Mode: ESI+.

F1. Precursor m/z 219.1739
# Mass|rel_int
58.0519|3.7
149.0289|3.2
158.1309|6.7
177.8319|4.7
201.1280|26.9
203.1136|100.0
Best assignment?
Ion formula probably C15H23O+. This scan alone may not settle the call. Some main peaks are unassigned, so the spectrum may be mixed. Eluted at 14.3 min.

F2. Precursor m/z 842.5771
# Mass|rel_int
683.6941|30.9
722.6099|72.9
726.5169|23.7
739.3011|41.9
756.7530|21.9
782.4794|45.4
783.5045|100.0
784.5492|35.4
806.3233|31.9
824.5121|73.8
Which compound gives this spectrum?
Ion formula probably C50H76N5O6+. Another ion of the same compound would help confirm this. Eluted at 14.5 min.

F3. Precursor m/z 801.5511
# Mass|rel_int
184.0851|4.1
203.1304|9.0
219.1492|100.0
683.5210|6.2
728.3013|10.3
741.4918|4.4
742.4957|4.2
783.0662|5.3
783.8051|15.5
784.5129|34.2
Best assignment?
[M+NH4]+ of C48H69N3O6; a weak lead is Irganox 3114, CC(C)(C)c1cc(Cn2c(=O)n(Cc3cc(C(C)(C)C)c(O)c(C(C)(C)C)c3)c(=O)n(Cc3cc(C(C)(C)C)c(O)c(C(C)(C)C)c3)c2=O)cc(C(C)(C)C)c1O or something close to it. This scan alone may not settle the call. Eluted at 14.5 min.
Assigned peaks: 219.1492 C13H19N2O+; 741.4918 C45H65N4O5+ loss of C3H8O
Chance of each structure for C48H69N3O6 [M+NH4]+: Irganox 3114, CC(C)(C)c1cc(Cn2c(=O)n(Cc3cc(C(C)(C)C)c(O)c(C(C)(C)C)c3)c(=O)n(Cc3cc(C(C)(C)C)c(O)c(C(C)(C)C)c3)c2=O)cc(C(C)(C)C)c1O: 0.28; something else: 0.72

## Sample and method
Organism: Homo sapiens
This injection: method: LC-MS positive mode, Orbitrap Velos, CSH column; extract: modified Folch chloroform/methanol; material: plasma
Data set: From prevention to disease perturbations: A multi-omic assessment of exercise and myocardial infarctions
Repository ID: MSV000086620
